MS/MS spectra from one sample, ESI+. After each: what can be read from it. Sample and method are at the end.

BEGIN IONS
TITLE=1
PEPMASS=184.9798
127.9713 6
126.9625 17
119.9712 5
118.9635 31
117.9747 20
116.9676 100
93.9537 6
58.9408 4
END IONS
Likely inorganic or metal-containing ion. Retention time: 676 s.

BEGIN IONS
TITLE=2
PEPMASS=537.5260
537.5283 5 precursor
300.3063 8
299.3027 26 C18H39N2O+
283.2792 26
282.2756 100 C18H36NO+
281.2909 16 C18H37N2+
162.9944 7
158.9598 2
129.9864 3
107.9666 2
90.9744 2
END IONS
[M+H]+ of C34H68N2O2; a weak lead is N-[2-(hexadecanoylamino)ethyl]hexadecanamide, CCCCCCCCCCCCCCCC(=O)NCCNC(=O)CCCCCCCCCCCCCCC or something close to it. Retention time: 718 s.
Candidates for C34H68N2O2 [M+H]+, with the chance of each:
  N-[2-(hexadecanoylamino)ethyl]hexadecanamide, CCCCCCCCCCCCCCCC(=O)NCCNC(=O)CCCCCCCCCCCCCCC 68%
  other 32%

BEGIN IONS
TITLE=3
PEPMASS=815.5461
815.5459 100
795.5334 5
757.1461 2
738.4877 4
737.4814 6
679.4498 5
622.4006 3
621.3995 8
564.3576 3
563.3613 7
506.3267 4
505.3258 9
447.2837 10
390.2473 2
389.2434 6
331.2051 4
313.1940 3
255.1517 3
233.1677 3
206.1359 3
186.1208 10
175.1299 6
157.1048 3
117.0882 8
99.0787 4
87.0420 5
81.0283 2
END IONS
Mass differences fit HF to 795.5334. Fragments with one fitting formula: 87.0420 C4H7O2+. Retention time: 616 s.

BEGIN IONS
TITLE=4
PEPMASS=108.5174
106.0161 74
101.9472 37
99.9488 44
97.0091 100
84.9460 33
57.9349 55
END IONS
Likely inorganic or metal-containing ion. A better scan would help confirm this. Retention time: 739 s.

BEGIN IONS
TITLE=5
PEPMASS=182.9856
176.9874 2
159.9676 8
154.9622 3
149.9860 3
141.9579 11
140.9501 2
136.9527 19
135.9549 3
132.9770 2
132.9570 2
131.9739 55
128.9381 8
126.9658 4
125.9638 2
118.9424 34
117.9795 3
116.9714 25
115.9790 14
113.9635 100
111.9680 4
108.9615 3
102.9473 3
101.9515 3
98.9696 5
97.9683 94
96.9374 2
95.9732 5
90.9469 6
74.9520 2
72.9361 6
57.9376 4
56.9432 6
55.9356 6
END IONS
Likely inorganic or metal-containing ion. Retention time: 747 s.

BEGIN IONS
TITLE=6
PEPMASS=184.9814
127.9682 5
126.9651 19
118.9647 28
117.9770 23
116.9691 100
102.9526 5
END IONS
Likely inorganic or metal-containing ion. Retention time: 622 s.

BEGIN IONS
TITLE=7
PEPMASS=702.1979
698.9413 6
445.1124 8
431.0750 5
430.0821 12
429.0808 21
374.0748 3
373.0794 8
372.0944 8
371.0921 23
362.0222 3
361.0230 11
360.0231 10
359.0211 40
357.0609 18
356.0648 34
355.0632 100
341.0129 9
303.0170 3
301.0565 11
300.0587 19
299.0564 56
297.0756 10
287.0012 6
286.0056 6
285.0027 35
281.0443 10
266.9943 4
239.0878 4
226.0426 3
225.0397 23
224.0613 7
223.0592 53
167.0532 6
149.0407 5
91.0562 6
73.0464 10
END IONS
Likely siloxane background ion. Retention time: 594 s.

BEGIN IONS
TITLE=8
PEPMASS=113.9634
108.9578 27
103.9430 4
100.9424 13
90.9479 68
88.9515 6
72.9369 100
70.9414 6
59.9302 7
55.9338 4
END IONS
Likely inorganic or metal-containing ion. Retention time: 744 s.

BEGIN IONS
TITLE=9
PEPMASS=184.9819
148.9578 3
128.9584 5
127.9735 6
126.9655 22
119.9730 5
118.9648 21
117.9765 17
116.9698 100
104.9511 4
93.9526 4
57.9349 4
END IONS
Likely inorganic or metal-containing ion. Retention time: 711 s.

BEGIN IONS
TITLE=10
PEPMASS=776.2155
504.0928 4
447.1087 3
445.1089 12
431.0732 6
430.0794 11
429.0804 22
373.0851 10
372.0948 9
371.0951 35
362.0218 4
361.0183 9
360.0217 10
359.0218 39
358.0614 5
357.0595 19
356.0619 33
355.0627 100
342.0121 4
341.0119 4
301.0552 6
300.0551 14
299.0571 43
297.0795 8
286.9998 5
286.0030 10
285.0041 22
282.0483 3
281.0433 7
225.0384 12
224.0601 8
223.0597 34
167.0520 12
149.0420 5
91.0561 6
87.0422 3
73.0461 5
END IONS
Likely siloxane background ion. Retention time: 622 s.

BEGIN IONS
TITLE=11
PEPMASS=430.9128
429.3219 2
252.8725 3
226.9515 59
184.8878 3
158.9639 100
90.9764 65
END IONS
Likely inorganic or metal-containing ion. Retention time: 736 s.

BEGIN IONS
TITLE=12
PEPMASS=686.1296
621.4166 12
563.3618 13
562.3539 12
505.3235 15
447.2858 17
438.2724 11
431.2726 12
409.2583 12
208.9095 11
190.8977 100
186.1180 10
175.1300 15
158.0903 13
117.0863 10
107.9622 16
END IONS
Unknown. Retention time: 649 s.

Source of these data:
Source: Rattus norvegicus
MS platform: impact
Method: C18 reversed-phase UHPLC, positive mode, Bruker maXis Impact
Material: cecal content
